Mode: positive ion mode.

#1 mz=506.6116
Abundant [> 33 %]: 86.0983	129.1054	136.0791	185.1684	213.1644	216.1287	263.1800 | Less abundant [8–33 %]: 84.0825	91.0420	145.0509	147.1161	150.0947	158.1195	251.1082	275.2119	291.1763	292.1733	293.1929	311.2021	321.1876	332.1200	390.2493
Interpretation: By mass alone: 147.1161 C11H15+. It comes off at 3.0 min.

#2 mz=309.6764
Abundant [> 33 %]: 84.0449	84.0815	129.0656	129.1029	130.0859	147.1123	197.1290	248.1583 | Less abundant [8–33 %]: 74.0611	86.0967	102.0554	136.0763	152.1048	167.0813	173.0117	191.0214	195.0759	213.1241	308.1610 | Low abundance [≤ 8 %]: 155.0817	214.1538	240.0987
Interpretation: By mass alone: 102.0554 C4H8NO2+, 86.0967 C5H12N+, 84.0815 C5H10N+, 84.0449 C4H6NO+. It comes off at 0.4 min.

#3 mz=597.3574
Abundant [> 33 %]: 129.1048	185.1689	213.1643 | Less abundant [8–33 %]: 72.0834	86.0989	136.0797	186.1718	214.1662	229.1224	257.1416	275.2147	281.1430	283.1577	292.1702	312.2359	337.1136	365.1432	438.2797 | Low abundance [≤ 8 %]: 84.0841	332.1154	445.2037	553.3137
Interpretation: Best ion formula, uncertain: C28H49N6O8+. A better scan would help confirm this. Some main peaks are unassigned, so the spectrum may be mixed. It comes off at 3.1 min.

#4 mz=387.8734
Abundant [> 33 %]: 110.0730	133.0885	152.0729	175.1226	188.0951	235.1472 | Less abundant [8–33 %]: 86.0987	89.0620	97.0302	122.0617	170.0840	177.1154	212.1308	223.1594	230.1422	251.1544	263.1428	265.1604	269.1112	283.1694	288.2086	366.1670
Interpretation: Unknown. It comes off at 2.8 min.

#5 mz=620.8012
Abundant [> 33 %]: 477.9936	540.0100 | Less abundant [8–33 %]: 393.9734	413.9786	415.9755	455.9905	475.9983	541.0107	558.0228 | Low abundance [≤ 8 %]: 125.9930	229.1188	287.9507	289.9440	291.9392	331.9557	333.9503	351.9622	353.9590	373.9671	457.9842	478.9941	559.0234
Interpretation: Reads as inorganic or metal-containing ion. Estimated probability 0.80. It comes off at 2.3 min.

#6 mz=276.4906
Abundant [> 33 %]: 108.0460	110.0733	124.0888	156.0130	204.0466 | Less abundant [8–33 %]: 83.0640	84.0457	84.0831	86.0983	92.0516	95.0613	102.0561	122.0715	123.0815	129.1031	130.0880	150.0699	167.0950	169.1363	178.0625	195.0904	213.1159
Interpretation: No annotation. It comes off at 2.6 min.

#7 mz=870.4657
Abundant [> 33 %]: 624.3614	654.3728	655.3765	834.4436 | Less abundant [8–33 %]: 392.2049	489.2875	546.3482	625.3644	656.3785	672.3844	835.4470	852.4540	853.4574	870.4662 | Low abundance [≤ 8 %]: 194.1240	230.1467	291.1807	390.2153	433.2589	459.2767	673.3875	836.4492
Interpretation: Losses from the precursor: H2O to 852.4540, 2 H2O to 834.4436. It comes off at 3.5 min.

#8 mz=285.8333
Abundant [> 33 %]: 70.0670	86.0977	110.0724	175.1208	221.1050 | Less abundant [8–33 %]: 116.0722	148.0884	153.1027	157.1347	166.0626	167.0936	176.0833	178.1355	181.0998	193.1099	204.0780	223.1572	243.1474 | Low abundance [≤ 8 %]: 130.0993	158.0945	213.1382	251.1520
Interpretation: No annotation. It comes off at 2.3 min.

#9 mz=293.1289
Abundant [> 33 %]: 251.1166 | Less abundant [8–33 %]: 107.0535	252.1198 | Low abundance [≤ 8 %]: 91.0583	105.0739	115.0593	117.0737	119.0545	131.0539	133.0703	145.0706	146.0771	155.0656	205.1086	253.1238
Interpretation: Tentative formulas, best first: C18H17N2O2+ 0.10. It comes off at 4.5 min.

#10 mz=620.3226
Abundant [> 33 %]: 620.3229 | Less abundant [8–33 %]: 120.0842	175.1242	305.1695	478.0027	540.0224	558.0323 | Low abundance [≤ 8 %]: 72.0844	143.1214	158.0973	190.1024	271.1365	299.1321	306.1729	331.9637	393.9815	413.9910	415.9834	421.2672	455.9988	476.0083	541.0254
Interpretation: By mass alone: 158.0973 C11H12N+. It comes off at 3.3 min.

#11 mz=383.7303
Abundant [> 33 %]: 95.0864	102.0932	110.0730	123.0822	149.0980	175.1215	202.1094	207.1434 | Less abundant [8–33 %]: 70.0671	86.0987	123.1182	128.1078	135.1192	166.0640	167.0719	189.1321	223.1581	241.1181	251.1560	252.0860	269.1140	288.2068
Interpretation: By mass alone: 128.1078 C7H14NO+, 95.0864 C7H11+. It comes off at 2.7 min.

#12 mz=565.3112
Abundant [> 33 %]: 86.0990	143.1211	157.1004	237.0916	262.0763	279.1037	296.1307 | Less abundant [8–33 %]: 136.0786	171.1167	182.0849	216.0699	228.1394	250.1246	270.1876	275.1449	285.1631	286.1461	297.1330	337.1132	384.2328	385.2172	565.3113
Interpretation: By mass alone: 171.1167 C13H15+, 157.1004 C12H13+. It comes off at 3.0 min.

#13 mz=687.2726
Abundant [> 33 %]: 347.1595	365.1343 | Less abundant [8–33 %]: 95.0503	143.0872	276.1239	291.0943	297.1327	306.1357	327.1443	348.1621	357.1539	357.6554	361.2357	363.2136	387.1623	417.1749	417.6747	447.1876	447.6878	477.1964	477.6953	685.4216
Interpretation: Unknown. It comes off at 6.5 min.

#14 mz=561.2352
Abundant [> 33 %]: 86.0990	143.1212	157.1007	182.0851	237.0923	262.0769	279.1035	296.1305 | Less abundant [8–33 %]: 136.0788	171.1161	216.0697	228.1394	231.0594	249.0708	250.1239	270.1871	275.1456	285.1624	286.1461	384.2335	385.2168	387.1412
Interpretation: By mass alone: 171.1161 C13H15+, 157.1007 C12H13+. It comes off at 3.0 min.

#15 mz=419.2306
Abundant [> 33 %]: 123.0088	141.0192 [C6H5O4+]	159.0300	169.0140	187.0255 | Less abundant [8–33 %]: 149.0608 [C9H9O2+]	215.0195 | Low abundance [≤ 8 %]: 95.0142	97.0305	105.0332 [C7H5O+]	113.0243 [C5H5O3+]	142.0223	143.0332 [C6H7O4+]	160.0347	170.0174	188.0283	197.0082	197.0817	225.0768	243.0847	416.3149	417.2623
Interpretation: Best ion formula, uncertain: C21H36KN2O4+. Another ion of the same compound would help confirm this. Estimated probability 0.50. It comes off at 6.1 min.

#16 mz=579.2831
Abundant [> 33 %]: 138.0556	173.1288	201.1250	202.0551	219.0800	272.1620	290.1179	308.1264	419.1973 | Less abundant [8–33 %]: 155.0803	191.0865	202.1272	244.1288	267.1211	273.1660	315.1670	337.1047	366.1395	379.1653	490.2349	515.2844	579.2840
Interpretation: By mass alone: 138.0556 C7H8NO2+. It comes off at 1.5 min.

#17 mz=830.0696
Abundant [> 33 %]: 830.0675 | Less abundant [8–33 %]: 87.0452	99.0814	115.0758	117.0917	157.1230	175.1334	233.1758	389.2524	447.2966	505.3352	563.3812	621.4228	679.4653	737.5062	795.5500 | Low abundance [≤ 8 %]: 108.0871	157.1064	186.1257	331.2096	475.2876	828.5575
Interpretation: By mass alone: 157.1230 C9H17O2+, 117.0917 C6H13O2+, 115.0758 C6H11O2+. It comes off at 10.2 min.

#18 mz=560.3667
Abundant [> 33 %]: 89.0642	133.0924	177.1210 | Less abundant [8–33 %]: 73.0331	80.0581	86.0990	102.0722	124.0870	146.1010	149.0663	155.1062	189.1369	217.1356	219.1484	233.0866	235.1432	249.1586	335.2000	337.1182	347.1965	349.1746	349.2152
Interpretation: Unknown. It comes off at 4.0 min.

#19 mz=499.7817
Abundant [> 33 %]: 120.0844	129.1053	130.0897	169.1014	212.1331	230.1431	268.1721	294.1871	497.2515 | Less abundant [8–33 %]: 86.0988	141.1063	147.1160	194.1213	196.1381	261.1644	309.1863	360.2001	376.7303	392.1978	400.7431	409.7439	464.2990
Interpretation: By mass alone: 169.1014 C13H13+, 147.1160 C11H15+. It comes off at 3.1 min.

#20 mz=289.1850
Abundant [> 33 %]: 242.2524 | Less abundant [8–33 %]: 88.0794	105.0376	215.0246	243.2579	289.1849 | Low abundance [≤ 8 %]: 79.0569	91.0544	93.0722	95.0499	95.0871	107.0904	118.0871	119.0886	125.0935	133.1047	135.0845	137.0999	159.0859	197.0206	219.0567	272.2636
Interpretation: By mass alone: 118.0871 C5H12NO2+. It comes off at 5.4 min.

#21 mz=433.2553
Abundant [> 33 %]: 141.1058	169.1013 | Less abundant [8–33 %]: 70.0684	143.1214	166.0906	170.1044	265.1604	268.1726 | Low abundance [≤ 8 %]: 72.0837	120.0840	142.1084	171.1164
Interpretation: Best ion formula, uncertain: C23H38NaO6+. This spectrum alone may not be enough to confirm it. Some main peaks are unassigned, so the spectrum may be mixed. It comes off at 3.1 min.

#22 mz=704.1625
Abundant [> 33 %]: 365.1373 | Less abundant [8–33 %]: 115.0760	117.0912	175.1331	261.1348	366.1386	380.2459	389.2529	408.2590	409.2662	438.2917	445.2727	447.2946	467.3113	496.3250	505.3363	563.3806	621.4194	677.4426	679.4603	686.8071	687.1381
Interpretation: Losses from the precursor: NH3 to 687.1381. By mass alone: 117.0912 C6H13O2+, 115.0760 C6H11O2+. It comes off at 11.7 min.

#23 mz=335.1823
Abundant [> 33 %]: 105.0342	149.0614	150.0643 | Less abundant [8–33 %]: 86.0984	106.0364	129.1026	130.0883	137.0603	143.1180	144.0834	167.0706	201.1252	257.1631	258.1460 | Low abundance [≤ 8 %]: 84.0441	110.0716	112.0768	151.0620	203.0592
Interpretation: By mass alone: 129.1026 C6H13N2O+, 84.0441 C4H6NO+. It comes off at 2.2 min.

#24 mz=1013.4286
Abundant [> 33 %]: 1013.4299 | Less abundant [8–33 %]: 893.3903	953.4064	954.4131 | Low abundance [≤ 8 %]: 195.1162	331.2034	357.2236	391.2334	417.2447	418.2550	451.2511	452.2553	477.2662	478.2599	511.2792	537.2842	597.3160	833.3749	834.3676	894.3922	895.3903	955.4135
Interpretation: Losses from the precursor: C2H4O2 to 953.4064. It comes off at 6.1 min.

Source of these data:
Species: Homo sapiens
Mass spectrometer: maXis
Preparation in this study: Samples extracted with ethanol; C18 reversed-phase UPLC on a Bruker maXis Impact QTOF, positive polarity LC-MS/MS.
Clinical group: healthy late preterm infant
Method: C18 RP-UPLC maXis Impact positive mode
Material: oral cavity swab
